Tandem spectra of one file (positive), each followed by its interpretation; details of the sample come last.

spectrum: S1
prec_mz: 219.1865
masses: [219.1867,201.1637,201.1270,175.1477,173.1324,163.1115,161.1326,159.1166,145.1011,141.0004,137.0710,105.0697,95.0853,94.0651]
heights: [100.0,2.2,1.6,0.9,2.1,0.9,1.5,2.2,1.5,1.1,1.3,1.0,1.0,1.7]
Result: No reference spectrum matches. No confident formula. Fragments with one fitting formula: 173.1324 C13H17+, 161.1326 C12H17+, 159.1166 C12H15+, 145.1011 C11H13+, 105.0697 C8H9+, 95.0853 C7H11+, 94.0651 C6H8N+. RT 17.8 min.

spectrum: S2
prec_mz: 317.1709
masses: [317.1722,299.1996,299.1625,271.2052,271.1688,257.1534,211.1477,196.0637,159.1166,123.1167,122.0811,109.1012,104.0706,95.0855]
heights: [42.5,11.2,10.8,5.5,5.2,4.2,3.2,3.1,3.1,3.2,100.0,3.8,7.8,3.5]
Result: Tentative composition C17H26NaO4+. A better scan would help confirm this. Some main peaks are unassigned, so the spectrum may be mixed. RT 17.8 min.

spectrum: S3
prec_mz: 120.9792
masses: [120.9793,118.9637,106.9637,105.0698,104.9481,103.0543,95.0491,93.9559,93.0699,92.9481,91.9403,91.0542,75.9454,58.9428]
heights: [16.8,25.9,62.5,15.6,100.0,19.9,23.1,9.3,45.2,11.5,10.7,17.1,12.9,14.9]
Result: Likely nickel adduct ion: NiC2H7O2+. RT 18.0 min.

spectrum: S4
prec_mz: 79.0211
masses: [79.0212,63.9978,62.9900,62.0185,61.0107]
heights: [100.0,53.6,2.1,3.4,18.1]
ion: ["C2H7OS+ precursor",null,null,null,"C2H5S+"]
Result: Dimethyl sulfoxide, C[S+](C)[O-]; C2H6OS, [M+H]+. No standard was run. RT 18.1 min.
Ranked candidates for C2H6OS [M+H]+: Dimethyl sulfoxide, C[S+](C)[O-] (90%); not listed (10%)

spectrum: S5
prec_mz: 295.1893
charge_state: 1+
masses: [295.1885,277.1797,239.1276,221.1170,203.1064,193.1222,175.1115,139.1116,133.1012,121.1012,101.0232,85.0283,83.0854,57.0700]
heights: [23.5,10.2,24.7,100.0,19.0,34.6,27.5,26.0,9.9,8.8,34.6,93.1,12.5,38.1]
ion: ["C17H27O4+ precursor","C17H25O3+","C13H19O4+","C13H17O3+",null,"C12H17O2+","C12H15O+","C9H15O+","C10H13+","C9H13+","C4H5O3+","C4H5O2+","C6H11+","C4H9+"]
Result: Ion C17H27O4+, likely [M+H]+ of C17H26O4; structure open. RT 17.8 min.

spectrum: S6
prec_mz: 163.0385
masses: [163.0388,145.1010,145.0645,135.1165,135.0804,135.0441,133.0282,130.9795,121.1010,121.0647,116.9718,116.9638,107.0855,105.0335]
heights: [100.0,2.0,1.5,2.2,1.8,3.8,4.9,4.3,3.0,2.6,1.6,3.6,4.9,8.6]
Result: Tentative composition C9H7O3+. RT 18.0 min.

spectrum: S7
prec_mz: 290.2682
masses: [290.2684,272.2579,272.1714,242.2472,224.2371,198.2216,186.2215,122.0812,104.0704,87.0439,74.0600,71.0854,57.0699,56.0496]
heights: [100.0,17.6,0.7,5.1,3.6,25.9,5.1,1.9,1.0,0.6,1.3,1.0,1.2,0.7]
ion: ["C16H36NO3+ precursor","C16H34NO2+",null,"C15H32NO+","C15H30N+","C13H28N+","C12H28N+","C4H12NO3+","C4H10NO2+",null,"C3H8NO+",null,"C4H9+",null]
Result: [M+H]+ of C16H35NO3; a weak lead is 2-(dodecylamino)-2-(hydroxymethyl)propane-1,3-diol, CCCCCCCCCCCCNC(CO)(CO)CO or something close to it. Class: Organonitrogen compounds. RT 17.8 min.
Ranked candidates for C16H35NO3 [M+H]+: 2-(dodecylamino)-2-(hydroxymethyl)propane-1,3-diol, CCCCCCCCCCCCNC(CO)(CO)CO (66%); not listed (34%)

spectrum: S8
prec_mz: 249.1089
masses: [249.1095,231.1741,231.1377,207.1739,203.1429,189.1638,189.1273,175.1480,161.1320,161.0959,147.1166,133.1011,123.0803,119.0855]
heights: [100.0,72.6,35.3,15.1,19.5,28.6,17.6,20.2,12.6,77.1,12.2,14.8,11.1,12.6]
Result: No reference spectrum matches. No confident formula. Fragments with one fitting formula: 147.1166 C11H15+, 133.1011 C10H13+, 123.0803 C8H11O+, 119.0855 C9H11+. RT 17.8 min.

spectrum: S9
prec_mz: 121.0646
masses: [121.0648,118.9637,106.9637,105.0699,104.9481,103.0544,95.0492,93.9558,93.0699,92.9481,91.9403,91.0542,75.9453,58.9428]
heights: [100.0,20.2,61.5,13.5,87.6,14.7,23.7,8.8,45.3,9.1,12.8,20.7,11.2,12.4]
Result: Tentative composition C8H9O+. RT 17.9 min.

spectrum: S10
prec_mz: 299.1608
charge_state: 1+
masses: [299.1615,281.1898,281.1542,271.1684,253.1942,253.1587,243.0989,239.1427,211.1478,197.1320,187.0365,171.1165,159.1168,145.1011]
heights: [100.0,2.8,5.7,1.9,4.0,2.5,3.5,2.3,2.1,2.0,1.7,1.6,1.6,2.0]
ion: ["C17H24NaO3+ precursor",null,null,null,null,null,"C13H16NaO3+","C17H19O+","C16H19+","C15H17+","C9H8NaO3+","C13H15+","C12H15+","C11H13+"]
Result: Tentative composition C17H24NaO3+. This ion alone may not settle the call. RT 18.0 min.

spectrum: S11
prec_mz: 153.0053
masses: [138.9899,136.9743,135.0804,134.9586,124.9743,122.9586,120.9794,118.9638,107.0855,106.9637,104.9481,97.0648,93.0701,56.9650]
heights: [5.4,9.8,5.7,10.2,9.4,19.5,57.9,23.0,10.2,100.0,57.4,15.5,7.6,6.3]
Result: Likely inorganic or metal-containing ion. A better scan would help confirm this. RT 17.9 min.

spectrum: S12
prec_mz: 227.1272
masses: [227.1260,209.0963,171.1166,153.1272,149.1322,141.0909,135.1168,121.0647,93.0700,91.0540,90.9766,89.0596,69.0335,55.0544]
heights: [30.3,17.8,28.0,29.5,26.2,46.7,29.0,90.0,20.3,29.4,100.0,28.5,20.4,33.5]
ion: ["C12H19O4+ precursor",null,null,"C10H17O+","C11H17+","C8H13O2+","C10H15+","C8H9O+","C7H9+","C7H7+",null,"C4H9O2+","C4H5O+","C4H7+"]
Result: Ion formula C12H19O4+; adduct and structure open. A better scan would help confirm this. RT 17.9 min.

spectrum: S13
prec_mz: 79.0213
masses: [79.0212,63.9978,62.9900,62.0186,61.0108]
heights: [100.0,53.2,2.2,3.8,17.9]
ion: ["C2H7OS+ precursor",null,"CH3OS+",null,"C2H5S+"]
Result: Dimethyl sulfoxide, C[S+](C)[O-]; C2H6OS, [M+H]+. No standard was run. RT 17.8 min.
Ranked candidates for C2H6OS [M+H]+: Dimethyl sulfoxide, C[S+](C)[O-] (90%); not listed (10%)

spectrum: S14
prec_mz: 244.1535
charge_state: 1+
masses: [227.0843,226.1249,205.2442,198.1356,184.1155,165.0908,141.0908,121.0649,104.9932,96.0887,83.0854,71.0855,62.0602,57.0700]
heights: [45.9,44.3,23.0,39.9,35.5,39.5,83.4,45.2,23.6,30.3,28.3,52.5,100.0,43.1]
ion: [null,null,null,null,null,"C10H13O2+","C8H13O2+","C8H9O+",null,null,"C6H11+","C5H11+",null,"C4H9+"]
Result: Ion formula C12H22NO4+; adduct and structure open. Class: Phenol ethers. A better scan would help confirm this. RT 17.8 min.

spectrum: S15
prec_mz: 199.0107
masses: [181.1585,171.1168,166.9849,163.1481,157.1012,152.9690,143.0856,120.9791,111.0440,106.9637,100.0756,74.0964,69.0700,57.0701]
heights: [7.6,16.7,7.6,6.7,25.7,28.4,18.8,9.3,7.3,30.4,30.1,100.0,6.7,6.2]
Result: Likely nickel adduct ion: NiC4H13O5+. A better scan would help confirm this. RT 17.8 min.

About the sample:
Mass spectrometer: Q Exactive HF
Study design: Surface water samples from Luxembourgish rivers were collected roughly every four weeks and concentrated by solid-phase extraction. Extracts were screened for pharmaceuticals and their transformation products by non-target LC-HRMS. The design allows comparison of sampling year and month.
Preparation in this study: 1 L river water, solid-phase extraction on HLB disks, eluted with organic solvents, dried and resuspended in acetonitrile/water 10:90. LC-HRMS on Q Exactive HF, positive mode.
Setting: river, Luxembourg monitoring
Extract: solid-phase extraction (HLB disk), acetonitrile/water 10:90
Method: LC-HRMS Q Exactive HF, positive mode
Material: river surface water
Data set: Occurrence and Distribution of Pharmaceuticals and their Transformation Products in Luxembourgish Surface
